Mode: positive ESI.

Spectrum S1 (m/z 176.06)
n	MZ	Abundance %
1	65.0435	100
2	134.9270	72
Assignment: Reads as inorganic or metal-containing ion. This scan alone may not settle the call. (p = 0.78). Retention 571 s.

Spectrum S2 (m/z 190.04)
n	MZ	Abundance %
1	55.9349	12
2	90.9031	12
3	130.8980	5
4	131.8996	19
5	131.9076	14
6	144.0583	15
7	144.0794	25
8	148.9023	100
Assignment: Reads as inorganic or metal-containing ion. This scan alone may not settle the call. (p = 0.78). Retention 573 s.

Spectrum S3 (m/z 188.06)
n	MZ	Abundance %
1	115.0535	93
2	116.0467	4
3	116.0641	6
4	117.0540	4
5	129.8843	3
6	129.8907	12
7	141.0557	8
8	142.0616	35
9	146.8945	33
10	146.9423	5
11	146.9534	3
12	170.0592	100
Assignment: Reads as inorganic or metal-containing ion. This scan alone may not settle the call. (p = 0.78). Retention 578 s.

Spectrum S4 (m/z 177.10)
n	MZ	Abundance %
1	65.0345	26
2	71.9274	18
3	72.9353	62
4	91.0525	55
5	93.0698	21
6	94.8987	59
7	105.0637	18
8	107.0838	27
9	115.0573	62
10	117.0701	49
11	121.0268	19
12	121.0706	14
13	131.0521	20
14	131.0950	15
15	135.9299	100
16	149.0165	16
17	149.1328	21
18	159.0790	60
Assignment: Reads as inorganic or metal-containing ion. This scan alone may not settle the call. (p = 0.78). Retention 579 s.

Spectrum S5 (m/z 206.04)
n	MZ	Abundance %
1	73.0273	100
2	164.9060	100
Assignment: Reads as inorganic or metal-containing ion. This scan alone may not settle the call. (p = 0.78). Retention 580 s.

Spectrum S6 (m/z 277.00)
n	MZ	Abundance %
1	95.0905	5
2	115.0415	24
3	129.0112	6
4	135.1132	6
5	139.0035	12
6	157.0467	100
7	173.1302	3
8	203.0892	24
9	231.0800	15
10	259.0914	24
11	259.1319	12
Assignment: Reads as inorganic or metal-containing ion. This scan alone may not settle the call. (p = 0.78). Retention 581 s.

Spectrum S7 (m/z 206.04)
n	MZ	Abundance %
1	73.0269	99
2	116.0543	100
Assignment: Reads as inorganic or metal-containing ion. This scan alone may not settle the call. (p = 0.78). Retention 583 s.

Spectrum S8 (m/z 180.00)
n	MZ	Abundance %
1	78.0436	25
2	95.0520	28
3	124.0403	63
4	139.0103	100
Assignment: Reads as inorganic or metal-containing ion. This scan alone may not settle the call. (p = 0.78). Retention 584 s.

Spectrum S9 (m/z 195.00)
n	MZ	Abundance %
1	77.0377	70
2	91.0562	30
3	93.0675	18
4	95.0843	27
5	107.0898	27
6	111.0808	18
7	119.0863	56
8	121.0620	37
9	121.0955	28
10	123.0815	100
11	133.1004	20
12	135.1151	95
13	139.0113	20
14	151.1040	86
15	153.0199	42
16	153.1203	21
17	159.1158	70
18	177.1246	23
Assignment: No formula scored well. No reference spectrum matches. Retention 584 s.

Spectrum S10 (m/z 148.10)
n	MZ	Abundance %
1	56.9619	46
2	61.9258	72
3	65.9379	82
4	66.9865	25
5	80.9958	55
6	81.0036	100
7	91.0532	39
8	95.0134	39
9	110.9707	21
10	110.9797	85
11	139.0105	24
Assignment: Reads as inorganic or metal-containing ion. This scan alone may not settle the call. (p = 0.78). Retention 585 s.

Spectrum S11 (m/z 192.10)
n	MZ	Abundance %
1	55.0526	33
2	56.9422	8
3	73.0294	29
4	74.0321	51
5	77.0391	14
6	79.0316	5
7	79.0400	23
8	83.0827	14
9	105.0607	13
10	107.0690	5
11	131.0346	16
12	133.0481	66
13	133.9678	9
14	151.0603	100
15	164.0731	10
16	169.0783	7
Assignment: Reads as inorganic or metal-containing ion. This scan alone may not settle the call. (p = 0.78). Retention 585 s.

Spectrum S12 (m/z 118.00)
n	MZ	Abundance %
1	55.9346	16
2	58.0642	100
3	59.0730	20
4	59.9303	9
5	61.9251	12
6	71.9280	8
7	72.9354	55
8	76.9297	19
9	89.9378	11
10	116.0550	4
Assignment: Reads as inorganic or metal-containing ion. (p = 0.80). Retention 586 s.

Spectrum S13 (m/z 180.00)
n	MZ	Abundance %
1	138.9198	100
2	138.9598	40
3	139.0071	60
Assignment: Reads as inorganic or metal-containing ion. This scan alone may not settle the call. (p = 0.78). Retention 589 s.

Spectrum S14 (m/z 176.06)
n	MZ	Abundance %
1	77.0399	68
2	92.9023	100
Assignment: Reads as inorganic or metal-containing ion. This scan alone may not settle the call. (p = 0.78). Retention 592 s.

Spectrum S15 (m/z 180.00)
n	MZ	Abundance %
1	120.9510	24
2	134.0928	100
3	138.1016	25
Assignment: Reads as inorganic or metal-containing ion. This scan alone may not settle the call. (p = 0.78). Retention 594 s.

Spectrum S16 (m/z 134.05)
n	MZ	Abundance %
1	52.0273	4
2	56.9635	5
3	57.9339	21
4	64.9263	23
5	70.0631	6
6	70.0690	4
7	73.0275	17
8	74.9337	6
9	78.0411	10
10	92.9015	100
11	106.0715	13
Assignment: Reads as inorganic or metal-containing ion. This scan alone may not settle the call. (p = 0.78) The spectrum may be mixed. Retention 595 s.

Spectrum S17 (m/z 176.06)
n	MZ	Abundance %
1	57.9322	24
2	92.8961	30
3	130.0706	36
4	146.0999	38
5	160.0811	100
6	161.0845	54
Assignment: Reads as inorganic or metal-containing ion. This scan alone may not settle the call. (p = 0.78). Retention 597 s.

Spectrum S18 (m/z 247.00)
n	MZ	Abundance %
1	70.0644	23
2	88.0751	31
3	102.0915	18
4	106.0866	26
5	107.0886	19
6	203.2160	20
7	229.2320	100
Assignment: No formula scored well. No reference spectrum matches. Retention 599 s.

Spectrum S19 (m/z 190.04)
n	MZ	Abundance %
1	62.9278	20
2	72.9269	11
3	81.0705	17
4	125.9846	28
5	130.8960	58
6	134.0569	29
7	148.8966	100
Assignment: Reads as inorganic or metal-containing ion. This scan alone may not settle the call. (p = 0.78). Retention 599 s.

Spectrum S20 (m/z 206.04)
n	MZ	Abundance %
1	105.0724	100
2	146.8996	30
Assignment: Reads as inorganic or metal-containing ion. This scan alone may not settle the call. (p = 0.78). Retention 599 s.

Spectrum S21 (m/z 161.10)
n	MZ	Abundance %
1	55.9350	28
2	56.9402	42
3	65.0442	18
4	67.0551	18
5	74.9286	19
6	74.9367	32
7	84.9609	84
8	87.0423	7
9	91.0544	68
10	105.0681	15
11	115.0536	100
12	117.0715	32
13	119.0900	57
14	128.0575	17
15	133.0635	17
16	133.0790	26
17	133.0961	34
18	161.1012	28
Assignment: Reads as inorganic or metal-containing ion. This scan alone may not settle the call. (p = 0.78). Retention 600 s.

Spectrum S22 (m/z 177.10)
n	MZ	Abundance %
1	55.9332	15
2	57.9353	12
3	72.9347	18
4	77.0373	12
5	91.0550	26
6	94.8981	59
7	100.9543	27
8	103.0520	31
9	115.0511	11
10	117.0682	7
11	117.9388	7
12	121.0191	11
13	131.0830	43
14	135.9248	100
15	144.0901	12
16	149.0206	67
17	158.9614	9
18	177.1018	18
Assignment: Reads as inorganic or metal-containing ion. This scan alone may not settle the call. (p = 0.78). Retention 603 s.

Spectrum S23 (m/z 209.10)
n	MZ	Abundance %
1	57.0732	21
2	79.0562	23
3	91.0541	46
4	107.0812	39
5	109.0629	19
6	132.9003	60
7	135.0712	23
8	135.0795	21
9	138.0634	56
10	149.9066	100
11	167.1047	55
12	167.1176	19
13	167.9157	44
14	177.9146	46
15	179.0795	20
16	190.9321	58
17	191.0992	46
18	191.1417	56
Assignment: Reads as inorganic or metal-containing ion. This scan alone may not settle the call. (p = 0.78). Retention 606 s.

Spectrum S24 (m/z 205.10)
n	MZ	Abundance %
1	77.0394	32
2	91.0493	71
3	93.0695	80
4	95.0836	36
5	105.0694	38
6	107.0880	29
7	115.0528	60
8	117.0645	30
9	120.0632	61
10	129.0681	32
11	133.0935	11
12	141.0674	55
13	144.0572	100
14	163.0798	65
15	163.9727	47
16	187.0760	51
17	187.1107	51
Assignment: Low-mass fragments fit 105.0694 C8H9+. No formula scored well. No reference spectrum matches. Retention 607 s.

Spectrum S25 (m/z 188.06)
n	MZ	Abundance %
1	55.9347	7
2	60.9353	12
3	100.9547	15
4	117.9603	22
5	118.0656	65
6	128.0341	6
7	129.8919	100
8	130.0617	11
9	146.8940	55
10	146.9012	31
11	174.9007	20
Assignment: Reads as inorganic or metal-containing ion. (p = 0.80). Retention 609 s.

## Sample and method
Organism: Mus musculus
MS platform: ABI Sciex 5600 TripleTOF
Sample metadata: material: serum; treatment: untreated control; genotype: wild type; chromatography: Reversed phase; ACQUITY UPLC BEH C18 (100 x 2.1mm,1.7um)
Data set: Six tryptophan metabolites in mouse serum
